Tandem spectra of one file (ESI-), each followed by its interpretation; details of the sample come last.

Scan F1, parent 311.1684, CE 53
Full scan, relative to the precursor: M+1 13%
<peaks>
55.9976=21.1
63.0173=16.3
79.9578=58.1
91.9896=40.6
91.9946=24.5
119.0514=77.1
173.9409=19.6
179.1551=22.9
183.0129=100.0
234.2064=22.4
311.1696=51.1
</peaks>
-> Likely formula C17H28O3S ([M-H]-, ion C17H27O3S-). Likely class: Benzene and substituted derivatives. A better scan would help confirm this. Confidence 0.93. Retention time: 22 s.
Candidates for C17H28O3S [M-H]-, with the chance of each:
- 0.10 C11-LAS, CCCCCCC(CCCC)c1ccc(S(=O)(=O)O)cc1
- 0.06 4-undecan-3-ylbenzenesulfonic acid, CCCCCCCCC(CC)c1ccc(S(=O)(=O)O)cc1
- 0.05 4-undecan-6-ylbenzenesulfonic acid, CCCCCC(CCCCC)c1ccc(S(=O)(=O)O)cc1
- 0.04 4-undecan-4-ylbenzenesulfonic acid, CCCCCCCC(CCC)c1ccc(S(=O)(=O)O)cc1 (in silico)
- 0.75 other
Annotated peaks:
- 311.1696 C17H27O3S- precursor
- 183.0129 C8H7O3S-

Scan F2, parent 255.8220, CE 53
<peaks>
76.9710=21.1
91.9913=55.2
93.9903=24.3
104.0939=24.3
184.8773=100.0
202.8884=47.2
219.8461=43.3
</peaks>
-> Reads as inorganic or metal-containing ion. Confidence 0.80. Retention time: 45 s.

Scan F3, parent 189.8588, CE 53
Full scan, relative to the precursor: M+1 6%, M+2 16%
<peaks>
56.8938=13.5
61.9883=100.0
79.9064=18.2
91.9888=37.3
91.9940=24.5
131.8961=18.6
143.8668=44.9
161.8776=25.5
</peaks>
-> Reads as inorganic or metal-containing ion. A better scan would help confirm this. Confidence 0.78. Retention time: 22 s.

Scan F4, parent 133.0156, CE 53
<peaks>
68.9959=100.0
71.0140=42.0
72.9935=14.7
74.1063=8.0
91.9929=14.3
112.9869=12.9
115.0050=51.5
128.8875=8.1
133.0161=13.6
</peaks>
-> Best ion formula, uncertain: C5HN4O-. A better scan would help confirm this. The spectrum may be mixed. Retention time: 31 s.

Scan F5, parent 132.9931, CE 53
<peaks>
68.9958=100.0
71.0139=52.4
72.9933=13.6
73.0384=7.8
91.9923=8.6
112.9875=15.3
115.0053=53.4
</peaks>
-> Low-mass fragments fit 71.0139 C3H3O2-. The spectrum may be mixed. Retention time: 35 s.

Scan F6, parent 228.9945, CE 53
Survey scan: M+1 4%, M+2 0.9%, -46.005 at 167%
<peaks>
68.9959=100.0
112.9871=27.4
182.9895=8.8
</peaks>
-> Best ion formula, uncertain: C4H3F6O4-. Confidence 0.84. Retention time: 51 s.
Annotated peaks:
- 182.9895 C3HF6O2- (CH2O2 lost)
- 68.9959 CF3-

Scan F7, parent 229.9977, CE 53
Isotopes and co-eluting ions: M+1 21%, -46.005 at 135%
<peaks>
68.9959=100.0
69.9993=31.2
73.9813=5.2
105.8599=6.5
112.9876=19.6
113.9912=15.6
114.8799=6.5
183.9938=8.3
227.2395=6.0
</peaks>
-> Best ion formula, uncertain: C4H3F6O4-. What was isolated is the M+1 isotope of that ion. Confidence 0.61. Retention time: 9 s.

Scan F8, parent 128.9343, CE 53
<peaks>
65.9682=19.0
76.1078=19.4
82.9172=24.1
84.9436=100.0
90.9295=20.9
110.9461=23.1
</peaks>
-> Reads as inorganic or metal-containing ion. Confidence 0.65. Retention time: 38 s.

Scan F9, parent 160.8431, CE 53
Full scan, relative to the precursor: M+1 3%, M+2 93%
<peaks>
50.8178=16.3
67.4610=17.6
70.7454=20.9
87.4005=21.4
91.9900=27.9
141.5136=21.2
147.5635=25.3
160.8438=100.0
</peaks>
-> Reads as inorganic or metal-containing ion. A better scan would help confirm this. Confidence 0.78. Retention time: 35 s.

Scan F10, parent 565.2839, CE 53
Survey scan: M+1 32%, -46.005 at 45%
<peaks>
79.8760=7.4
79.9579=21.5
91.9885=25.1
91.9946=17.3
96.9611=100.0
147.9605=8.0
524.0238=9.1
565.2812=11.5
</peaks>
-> Best ion formula, uncertain: C30H45O8S-. Confidence 0.59. Retention time: 48 s.
Annotated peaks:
- 565.2812 C30H45O8S- precursor
- 96.9611 HO4S-

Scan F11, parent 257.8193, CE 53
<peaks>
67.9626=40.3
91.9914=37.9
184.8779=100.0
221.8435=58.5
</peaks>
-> Reads as inorganic or metal-containing ion. Confidence 0.65. Retention time: 22 s.

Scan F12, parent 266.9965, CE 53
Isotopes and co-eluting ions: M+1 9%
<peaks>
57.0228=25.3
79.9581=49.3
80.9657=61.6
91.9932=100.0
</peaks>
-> Reads as inorganic or metal-containing ion. A better scan would help confirm this. Confidence 0.78. Retention time: 48 s.

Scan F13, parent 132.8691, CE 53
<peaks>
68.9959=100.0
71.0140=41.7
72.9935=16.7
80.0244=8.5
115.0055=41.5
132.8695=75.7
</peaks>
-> Unassigned. The spectrum may be mixed. Retention time: 11 s.

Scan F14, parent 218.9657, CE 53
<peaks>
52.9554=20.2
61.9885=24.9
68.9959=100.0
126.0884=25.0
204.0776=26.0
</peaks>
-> Best ion formula, uncertain: C3H2ClF6O2-. A better scan would help confirm this. Confidence 0.83. Retention time: 19 s.
Annotated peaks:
- 68.9959 CF3-

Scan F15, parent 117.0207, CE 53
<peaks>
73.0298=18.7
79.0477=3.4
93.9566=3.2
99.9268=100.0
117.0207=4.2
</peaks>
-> Reads as inorganic or metal-containing ion. Confidence 0.65. The spectrum may be mixed. Retention time: 15 s.

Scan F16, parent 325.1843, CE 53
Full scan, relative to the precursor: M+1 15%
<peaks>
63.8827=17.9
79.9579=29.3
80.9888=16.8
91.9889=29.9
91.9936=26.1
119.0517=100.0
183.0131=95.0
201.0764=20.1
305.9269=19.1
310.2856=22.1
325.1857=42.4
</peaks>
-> Composition C18H29O3S-; not identified further. A better scan would help confirm this. Retention time: 25 s.

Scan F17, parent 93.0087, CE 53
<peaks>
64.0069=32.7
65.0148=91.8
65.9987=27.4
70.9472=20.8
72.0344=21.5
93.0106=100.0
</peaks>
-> Precursor loses CO to 65.0148. The spectrum may be mixed. Retention time: 12 s.

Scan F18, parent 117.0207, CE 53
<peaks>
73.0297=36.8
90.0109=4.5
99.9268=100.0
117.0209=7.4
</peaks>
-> Reads as inorganic or metal-containing ion. Confidence 0.80. The spectrum may be mixed. Retention time: 38 s.

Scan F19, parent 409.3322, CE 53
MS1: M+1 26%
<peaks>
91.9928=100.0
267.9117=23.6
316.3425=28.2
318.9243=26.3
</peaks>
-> Best ion formula, uncertain: C25H45O4-. A better scan would help confirm this. Some main peaks are unassigned, so the spectrum may be mixed. Retention time: 48 s.

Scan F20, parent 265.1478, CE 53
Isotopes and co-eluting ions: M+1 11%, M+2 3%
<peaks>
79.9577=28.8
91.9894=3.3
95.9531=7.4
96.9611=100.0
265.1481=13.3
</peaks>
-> Reads as inorganic or metal-containing ion. A better scan would help confirm this. Confidence 0.78. Retention time: 51 s.

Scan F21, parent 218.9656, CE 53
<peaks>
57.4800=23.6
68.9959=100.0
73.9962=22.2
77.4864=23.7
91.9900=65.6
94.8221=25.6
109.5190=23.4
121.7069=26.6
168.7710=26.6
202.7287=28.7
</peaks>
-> Best ion formula, uncertain: C3H2ClF6O2-. A better scan would help confirm this. Some main peaks are unassigned, so the spectrum may be mixed. Retention time: 44 s.

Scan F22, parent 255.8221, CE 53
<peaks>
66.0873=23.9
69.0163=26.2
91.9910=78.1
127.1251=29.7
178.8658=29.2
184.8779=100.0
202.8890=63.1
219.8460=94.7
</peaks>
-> Reads as inorganic or metal-containing ion. Confidence 0.80. Retention time: 21 s.

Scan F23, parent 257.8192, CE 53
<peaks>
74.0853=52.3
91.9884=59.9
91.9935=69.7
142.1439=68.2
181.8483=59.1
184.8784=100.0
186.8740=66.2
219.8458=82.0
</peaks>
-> Reads as inorganic or metal-containing ion. A better scan would help confirm this. Confidence 0.78. Retention time: 45 s.

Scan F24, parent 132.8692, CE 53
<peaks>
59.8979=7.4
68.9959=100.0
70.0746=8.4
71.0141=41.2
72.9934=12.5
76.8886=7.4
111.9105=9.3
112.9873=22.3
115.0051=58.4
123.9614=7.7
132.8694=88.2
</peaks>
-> Unassigned. The spectrum may be mixed. Retention time: 35 s.

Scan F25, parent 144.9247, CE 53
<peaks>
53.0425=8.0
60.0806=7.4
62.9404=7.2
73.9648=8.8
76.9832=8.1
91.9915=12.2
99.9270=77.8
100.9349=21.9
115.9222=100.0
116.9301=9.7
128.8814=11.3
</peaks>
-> Reads as inorganic or metal-containing ion. Confidence 0.80. Retention time: 32 s.

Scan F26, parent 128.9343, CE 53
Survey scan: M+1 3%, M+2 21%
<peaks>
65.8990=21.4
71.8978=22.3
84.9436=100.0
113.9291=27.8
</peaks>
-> Reads as inorganic or metal-containing ion. Confidence 0.65. Retention time: 15 s.

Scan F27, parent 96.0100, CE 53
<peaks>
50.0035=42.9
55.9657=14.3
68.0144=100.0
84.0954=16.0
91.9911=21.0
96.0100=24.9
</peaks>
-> Precursor loses CO to 68.0144, CH2O2 to 50.0035. Low-mass fragments fit 68.0144 C3H2NO-. Retention time: 26 s.

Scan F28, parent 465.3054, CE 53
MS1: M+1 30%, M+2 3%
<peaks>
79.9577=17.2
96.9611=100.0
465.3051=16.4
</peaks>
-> Likely cholesterol sulfate, CC(C)CCCC(C)C1CCC2C3CC=C4CC(OS(=O)(=O)O)CCC4(C)C3CCC12C or a close isomer (C27H46O4S, [M-H]-). Likely class: Steroids and steroid derivatives. A better scan would help confirm this. Confidence 0.76. Retention time: 51 s.
Candidates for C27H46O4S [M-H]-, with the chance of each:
- 0.38 cholesterol sulfate, CC(C)CCCC(C)C1CCC2C3CC=C4CC(OS(=O)(=O)O)CCC4(C)C3CCC12C
- 0.11 5a-cholest-7-en-3b-ol sulfate, CC(C)CCCC(C)C1CCC2C3=CCC4CC(OS(=O)(=O)O)CCC4(C)C3CCC21C
- 0.51 other
Annotated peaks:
- 465.3051 C27H45O4S- precursor
- 96.9611 HO4S-

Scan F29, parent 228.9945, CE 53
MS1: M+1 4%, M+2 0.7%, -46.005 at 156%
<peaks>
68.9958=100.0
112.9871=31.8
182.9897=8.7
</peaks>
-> Best ion formula, uncertain: C4H3F6O4-. Confidence 0.84. Retention time: 28 s.
Annotated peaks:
- 182.9897 C3HF6O2- (CH2O2 lost)
- 68.9958 CF3-

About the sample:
Sample origin: Mus musculus
MS platform: Thermo Q Exactive Orbitrap
Preparation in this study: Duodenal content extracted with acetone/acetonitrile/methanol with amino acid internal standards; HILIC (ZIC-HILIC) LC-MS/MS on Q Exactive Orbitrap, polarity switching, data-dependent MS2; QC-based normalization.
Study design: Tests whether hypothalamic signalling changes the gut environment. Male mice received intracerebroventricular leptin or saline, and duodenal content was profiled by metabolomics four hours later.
Treatment: vehicle (saline)
Material: duodenum intestinal content
Time: 4 h after injection
Run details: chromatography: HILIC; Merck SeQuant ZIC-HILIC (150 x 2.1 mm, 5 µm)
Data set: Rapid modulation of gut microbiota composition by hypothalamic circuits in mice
